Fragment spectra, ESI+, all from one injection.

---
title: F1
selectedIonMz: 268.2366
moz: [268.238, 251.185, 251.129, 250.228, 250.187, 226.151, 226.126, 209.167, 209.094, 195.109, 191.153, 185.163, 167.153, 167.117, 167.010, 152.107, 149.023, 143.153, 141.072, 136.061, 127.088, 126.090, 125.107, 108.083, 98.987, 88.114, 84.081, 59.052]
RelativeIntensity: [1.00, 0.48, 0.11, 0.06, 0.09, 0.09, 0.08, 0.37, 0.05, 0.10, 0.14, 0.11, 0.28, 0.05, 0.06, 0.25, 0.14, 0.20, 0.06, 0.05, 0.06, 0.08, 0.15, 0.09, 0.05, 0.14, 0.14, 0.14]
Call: Losses from the precursor: H2O to 250.228. Low-mass fragments fit 125.107 C7H13N2+. Elutes at 13.8 min.

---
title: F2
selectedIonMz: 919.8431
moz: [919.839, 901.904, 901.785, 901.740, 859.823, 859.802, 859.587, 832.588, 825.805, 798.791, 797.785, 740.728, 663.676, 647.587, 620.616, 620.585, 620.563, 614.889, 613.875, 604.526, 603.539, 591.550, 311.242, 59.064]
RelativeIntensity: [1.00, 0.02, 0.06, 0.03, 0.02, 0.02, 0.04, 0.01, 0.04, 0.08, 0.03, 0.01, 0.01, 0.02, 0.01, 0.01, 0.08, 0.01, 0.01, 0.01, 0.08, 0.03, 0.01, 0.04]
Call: Best ion formula, uncertain: C58H112NO6+. The selected precursor is its M+1 isotope peak. Elutes at 10.8 min.

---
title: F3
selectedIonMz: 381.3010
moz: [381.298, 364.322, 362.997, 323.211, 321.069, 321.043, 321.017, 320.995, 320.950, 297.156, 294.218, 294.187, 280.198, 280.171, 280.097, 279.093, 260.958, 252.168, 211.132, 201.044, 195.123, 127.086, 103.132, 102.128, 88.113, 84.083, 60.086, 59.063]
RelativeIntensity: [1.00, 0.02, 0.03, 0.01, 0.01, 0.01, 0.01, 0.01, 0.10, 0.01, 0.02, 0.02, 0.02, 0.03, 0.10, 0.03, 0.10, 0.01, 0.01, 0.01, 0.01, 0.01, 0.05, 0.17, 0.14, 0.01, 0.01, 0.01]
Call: Low-mass fragments fit 102.128 C6H16N+, 88.113 C5H14N+. Elutes at 12.3 min.

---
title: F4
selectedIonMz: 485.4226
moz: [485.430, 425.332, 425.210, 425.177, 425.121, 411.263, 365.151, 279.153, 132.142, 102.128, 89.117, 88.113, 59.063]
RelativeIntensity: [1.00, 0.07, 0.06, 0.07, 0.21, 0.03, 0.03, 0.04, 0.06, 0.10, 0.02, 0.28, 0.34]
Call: Low-mass fragments fit 102.128 C6H16N+, 88.113 C5H14N+. Elutes at 12.6 min.

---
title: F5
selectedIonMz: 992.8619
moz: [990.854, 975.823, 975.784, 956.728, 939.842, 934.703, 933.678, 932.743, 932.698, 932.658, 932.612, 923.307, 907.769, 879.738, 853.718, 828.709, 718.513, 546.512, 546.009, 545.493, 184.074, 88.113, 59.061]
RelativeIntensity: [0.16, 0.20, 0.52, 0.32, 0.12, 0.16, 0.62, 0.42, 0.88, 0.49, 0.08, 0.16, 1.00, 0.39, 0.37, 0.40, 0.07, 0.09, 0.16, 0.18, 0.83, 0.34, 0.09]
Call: Low-mass fragments fit 88.113 C5H14N+, 59.061 C2H7N2+. Elutes at 10.3 min.

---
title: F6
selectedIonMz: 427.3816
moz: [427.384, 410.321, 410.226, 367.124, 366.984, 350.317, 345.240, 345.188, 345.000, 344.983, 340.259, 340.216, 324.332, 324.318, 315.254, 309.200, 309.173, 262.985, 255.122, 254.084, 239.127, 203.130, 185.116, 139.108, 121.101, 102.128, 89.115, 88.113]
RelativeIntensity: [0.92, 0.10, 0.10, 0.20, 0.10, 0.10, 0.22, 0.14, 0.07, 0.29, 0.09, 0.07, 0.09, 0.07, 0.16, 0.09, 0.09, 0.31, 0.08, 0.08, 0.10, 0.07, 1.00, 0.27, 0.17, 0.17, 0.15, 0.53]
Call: Low-mass fragments fit 121.101 C9H13+, 102.128 C6H16N+, 88.113 C5H14N+. Elutes at 12.0 min.

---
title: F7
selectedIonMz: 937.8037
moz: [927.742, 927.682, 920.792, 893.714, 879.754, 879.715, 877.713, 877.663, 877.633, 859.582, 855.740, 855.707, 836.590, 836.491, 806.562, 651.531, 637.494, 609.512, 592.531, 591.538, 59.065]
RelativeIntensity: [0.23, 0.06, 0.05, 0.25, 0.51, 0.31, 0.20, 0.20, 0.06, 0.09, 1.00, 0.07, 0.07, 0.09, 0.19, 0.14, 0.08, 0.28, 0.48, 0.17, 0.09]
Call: Best ion formula, uncertain: C60H106NO6+. The selected precursor is its M+1 isotope peak. Elutes at 10.3 min.

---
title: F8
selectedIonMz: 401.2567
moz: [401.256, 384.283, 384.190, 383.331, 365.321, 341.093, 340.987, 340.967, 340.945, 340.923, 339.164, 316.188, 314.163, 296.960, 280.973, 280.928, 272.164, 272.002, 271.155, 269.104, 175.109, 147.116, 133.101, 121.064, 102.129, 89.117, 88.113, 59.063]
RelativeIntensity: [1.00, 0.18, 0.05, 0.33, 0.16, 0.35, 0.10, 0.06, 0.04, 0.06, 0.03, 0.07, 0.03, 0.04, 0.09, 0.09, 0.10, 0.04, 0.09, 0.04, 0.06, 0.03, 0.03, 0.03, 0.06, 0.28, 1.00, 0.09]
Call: Low-mass fragments fit 102.129 C6H16N+, 88.113 C5H14N+. Elutes at 12.8 min.

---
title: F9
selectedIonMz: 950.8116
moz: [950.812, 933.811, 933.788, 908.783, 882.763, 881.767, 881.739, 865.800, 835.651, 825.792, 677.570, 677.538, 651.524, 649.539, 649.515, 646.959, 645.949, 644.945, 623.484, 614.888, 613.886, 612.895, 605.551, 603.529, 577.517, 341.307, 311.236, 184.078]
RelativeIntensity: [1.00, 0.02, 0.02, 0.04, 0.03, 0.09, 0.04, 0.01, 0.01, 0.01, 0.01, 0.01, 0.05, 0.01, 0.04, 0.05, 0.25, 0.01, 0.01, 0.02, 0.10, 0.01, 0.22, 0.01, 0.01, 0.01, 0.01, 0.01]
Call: The ion is C61H108NO6+. Likely class: Glycerolipids. Elutes at 10.6 min.
Assigned peaks: m/z 311.236 C22H31O+; m/z 577.517 C37H69O4+; m/z 605.551 C39H73O4+; m/z 649.515 C43H69O4+; m/z 651.524 C42H69NO4+•; m/z 865.800 C58H105O4+ loss of C3H3NO2; m/z 881.767 C60H99NO3+•; m/z 882.763 C57H102O6+•; m/z 908.783 C59H104O6+•; m/z 933.788 C61H105O6+ loss of NH3; m/z 950.812 C61H108NO6+ precursor

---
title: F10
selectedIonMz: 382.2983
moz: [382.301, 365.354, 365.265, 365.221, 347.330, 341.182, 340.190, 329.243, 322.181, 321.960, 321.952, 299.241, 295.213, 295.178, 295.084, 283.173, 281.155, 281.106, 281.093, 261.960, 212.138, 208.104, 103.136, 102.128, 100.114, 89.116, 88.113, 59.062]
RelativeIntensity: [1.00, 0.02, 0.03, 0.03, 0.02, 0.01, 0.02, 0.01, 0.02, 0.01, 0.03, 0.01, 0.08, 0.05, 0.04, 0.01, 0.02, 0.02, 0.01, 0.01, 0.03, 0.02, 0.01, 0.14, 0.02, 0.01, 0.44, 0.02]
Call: Low-mass fragments fit 102.128 C6H16N+, 88.113 C5H14N+. Elutes at 12.5 min.

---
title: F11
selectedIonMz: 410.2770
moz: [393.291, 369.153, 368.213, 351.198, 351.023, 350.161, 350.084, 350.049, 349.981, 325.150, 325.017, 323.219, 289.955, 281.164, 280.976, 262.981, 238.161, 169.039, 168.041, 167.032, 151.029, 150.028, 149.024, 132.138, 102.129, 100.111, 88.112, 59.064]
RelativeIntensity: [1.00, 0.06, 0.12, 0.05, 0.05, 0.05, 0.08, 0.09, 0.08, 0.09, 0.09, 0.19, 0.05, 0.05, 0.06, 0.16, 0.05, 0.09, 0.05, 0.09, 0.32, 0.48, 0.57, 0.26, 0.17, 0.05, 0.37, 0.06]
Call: Low-mass fragments fit 132.138 C7H18NO+, 102.129 C6H16N+, 88.112 C5H14N+. Elutes at 11.9 min.

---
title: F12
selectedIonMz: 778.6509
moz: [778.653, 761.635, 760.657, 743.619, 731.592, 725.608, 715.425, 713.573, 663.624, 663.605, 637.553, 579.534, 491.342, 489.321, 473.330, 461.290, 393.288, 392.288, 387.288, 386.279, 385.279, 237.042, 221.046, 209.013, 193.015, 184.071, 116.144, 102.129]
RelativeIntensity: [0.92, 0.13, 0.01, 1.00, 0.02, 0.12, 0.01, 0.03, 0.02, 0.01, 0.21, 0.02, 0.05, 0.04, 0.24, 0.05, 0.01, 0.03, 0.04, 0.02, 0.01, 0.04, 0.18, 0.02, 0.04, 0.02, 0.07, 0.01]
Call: Losses from the precursor: H2O + NH3 to 743.619. Low-mass fragments fit 116.144 C7H18N+. Elutes at 12.2 min.

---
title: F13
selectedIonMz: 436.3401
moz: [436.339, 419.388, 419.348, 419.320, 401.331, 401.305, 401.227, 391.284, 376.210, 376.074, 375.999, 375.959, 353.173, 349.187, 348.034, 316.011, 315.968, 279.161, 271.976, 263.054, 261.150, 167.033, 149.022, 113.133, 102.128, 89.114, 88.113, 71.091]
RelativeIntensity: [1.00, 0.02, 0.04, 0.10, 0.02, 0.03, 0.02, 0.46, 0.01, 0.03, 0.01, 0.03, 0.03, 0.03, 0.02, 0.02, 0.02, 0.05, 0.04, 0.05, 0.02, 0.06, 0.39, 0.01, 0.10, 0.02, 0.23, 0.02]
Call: Best ion formula, uncertain: C26H46NO4+. A better scan would help confirm this. Elutes at 12.6 min.
Assigned peaks: m/z 149.022 C8H5O3+; m/z 167.033 C8H7O4+; m/z 391.284 C24H39O4+ loss of C2H7N; m/z 401.305 C26H41O3+ loss of H2O + NH3; m/z 436.339 C26H46NO4+ precursor

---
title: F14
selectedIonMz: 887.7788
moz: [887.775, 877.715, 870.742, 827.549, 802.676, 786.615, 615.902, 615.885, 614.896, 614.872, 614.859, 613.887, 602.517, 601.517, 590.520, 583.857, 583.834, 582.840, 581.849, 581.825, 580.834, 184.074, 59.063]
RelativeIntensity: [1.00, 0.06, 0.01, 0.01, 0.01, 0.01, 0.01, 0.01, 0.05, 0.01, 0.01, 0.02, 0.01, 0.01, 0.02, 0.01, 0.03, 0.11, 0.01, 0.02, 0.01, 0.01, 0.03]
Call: The ion is C55H103N2O6+. Another ion of the same compound would help confirm this. Elutes at 10.2 min.

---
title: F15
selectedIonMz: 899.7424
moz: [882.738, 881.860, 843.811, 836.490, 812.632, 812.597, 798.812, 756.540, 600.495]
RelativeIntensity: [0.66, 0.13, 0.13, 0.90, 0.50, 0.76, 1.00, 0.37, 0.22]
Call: The ion is C55H104KO6+. Another ion of the same compound would help confirm this. Elutes at 10.8 min.

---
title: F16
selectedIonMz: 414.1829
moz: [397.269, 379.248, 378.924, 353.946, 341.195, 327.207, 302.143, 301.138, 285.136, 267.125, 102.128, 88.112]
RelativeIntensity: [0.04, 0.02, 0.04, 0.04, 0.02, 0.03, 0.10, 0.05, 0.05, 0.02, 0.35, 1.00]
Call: Formula candidates: C22H28N3O3S+ (75% of fragment height). Top candidate: [M+H]+ of C22H27N3O3S. If C22H28N3O3S+: assigned ions: 301.138 C17H21N2OS+, 102.128 C6H16N+, 88.112 C5H14N+. Elutes at 11.1 min.

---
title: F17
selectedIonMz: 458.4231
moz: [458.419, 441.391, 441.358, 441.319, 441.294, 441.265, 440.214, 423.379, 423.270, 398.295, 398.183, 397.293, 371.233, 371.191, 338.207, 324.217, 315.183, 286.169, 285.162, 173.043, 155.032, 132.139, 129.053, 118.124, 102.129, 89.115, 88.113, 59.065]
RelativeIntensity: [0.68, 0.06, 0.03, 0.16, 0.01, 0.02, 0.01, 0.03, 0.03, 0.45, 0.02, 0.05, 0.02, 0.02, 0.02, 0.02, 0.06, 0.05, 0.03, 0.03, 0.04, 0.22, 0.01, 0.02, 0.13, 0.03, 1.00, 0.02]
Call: Low-mass fragments fit 132.139 C7H18NO+, 88.113 C5H14N+. Elutes at 12.1 min.

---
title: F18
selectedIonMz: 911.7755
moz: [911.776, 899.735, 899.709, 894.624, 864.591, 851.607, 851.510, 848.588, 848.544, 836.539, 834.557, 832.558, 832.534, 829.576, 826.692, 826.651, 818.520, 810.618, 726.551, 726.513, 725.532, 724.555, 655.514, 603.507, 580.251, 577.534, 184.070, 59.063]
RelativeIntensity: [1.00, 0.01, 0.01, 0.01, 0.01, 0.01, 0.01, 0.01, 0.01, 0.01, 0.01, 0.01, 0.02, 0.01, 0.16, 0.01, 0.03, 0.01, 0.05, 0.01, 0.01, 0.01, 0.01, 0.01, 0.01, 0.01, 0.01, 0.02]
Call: Best ion formula, uncertain: C57H103N2O6+. Another ion of the same compound would help confirm this. Elutes at 10.1 min.
Assigned peaks: m/z 603.507 C37H67N2O4+; m/z 826.692 C52H92NO6+ loss of C5H11N; m/z 911.776 C57H103N2O6+ precursor

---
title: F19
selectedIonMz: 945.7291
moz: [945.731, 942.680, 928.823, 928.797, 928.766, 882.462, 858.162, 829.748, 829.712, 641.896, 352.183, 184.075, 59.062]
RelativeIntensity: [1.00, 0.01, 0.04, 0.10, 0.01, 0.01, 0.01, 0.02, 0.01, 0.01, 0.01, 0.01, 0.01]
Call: Best ion formula, uncertain: C59H102KO6+. Another ion of the same compound would help confirm this. Elutes at 10.5 min.

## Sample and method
Organism: Mus musculus
Sample: health: control; genotype: db/m; enos background: +/+; material: retina
Data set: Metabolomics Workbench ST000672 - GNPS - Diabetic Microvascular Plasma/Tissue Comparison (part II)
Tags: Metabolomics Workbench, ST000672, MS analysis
